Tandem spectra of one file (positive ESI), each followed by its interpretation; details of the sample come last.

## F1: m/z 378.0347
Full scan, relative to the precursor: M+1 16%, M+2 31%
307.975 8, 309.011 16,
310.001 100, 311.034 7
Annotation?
Reads as inorganic or metal-containing ion. A better scan would help confirm this. Estimated probability 0.78. RT = 2.5 min Collision energy 35.

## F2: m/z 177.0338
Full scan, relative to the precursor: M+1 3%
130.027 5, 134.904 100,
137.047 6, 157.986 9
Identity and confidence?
Reads as inorganic or metal-containing ion. A better scan would help confirm this. Estimated probability 0.78. RT = 2.6 min Collision energy 35.

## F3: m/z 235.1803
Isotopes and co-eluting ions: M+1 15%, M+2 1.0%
86.097 100 [C5H12N+ (C9H11NO lost)], 87.083 58,
166.108 12
Which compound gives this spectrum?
Best ion formula, uncertain: C14H23N2O+. Estimated probability 0.65. RT = 2.6 min Collision energy 35.

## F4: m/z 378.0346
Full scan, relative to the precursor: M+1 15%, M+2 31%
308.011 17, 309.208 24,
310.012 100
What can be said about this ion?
Reads as inorganic or metal-containing ion. A better scan would help confirm this. Estimated probability 0.78. RT = 2.6 min Collision energy 35.

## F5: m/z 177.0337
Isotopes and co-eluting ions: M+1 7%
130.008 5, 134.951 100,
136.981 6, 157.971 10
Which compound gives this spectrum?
Reads as inorganic or metal-containing ion. A better scan would help confirm this. Estimated probability 0.78. RT = 2.6 min Collision energy 35.

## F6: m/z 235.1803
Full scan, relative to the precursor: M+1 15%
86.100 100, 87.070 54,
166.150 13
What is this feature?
Best ion formula, uncertain: C14H23N2O+. Some main peaks are unassigned, so the spectrum may be mixed. RT = 2.6 min Collision energy 35.

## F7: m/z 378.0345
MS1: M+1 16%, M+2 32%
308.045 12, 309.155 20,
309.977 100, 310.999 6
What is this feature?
Reads as inorganic or metal-containing ion. A better scan would help confirm this. Estimated probability 0.78. RT = 2.6 min Collision energy 35.

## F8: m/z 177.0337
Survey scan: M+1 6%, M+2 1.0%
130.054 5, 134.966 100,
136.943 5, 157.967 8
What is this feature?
Reads as inorganic or metal-containing ion. A better scan would help confirm this. Estimated probability 0.78. RT = 2.6 min Collision energy 35.

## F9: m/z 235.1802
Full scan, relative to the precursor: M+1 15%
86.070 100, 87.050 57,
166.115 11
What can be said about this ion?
Best ion formula, uncertain: C14H23N2O+. A better scan would help confirm this. Some main peaks are unassigned, so the spectrum may be mixed. RT = 2.6 min Collision energy 35.

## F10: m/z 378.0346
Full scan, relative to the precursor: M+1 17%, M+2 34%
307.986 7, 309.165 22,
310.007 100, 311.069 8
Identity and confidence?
Reads as inorganic or metal-containing ion. A better scan would help confirm this. Estimated probability 0.78. RT = 2.6 min Collision energy 35.

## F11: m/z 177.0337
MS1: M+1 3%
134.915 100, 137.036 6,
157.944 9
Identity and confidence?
Reads as inorganic or metal-containing ion. A better scan would help confirm this. Estimated probability 0.78. RT = 2.7 min Collision energy 35.

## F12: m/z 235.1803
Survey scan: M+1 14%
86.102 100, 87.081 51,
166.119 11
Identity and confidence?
Best ion formula, uncertain: C14H23N2O+. A better scan would help confirm this. Some main peaks are unassigned, so the spectrum may be mixed. RT = 2.7 min Collision energy 35.

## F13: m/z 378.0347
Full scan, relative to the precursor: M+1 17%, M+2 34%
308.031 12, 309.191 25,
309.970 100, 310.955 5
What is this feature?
Reads as inorganic or metal-containing ion. Estimated probability 0.80. RT = 2.7 min Collision energy 35.

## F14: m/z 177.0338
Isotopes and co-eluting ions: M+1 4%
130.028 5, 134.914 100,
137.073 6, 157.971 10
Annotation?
Reads as inorganic or metal-containing ion. A better scan would help confirm this. Estimated probability 0.78. RT = 2.7 min Collision energy 35.

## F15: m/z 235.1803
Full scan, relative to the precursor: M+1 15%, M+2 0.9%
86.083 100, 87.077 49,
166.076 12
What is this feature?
Best ion formula, uncertain: C14H23N2O+. A better scan would help confirm this. Estimated probability 0.69. RT = 2.7 min Collision energy 35.

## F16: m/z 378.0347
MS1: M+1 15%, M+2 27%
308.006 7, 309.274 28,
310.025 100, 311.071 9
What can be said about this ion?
Reads as inorganic or metal-containing ion. A better scan would help confirm this. Estimated probability 0.78. RT = 2.7 min Collision energy 35.

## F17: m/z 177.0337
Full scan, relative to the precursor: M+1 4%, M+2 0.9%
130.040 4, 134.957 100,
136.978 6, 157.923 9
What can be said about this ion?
Reads as inorganic or metal-containing ion. A better scan would help confirm this. Estimated probability 0.78. RT = 2.7 min Collision energy 35.

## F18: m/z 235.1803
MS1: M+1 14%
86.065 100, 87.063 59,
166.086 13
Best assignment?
Best ion formula, uncertain: C14H23N2O+. Some main peaks are unassigned, so the spectrum may be mixed. RT = 2.7 min Collision energy 35.

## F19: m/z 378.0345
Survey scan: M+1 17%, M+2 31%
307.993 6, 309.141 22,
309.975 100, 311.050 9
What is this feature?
Reads as inorganic or metal-containing ion. A better scan would help confirm this. Estimated probability 0.78. RT = 2.8 min Collision energy 35.

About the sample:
Listed for the study as a whole: Jatropha curcas, blank sample
Mass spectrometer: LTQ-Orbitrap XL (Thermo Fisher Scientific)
Sample: dev stage: stage 3; isolate: KDRI2022_SE15_JC0003; tissue: fruit
Data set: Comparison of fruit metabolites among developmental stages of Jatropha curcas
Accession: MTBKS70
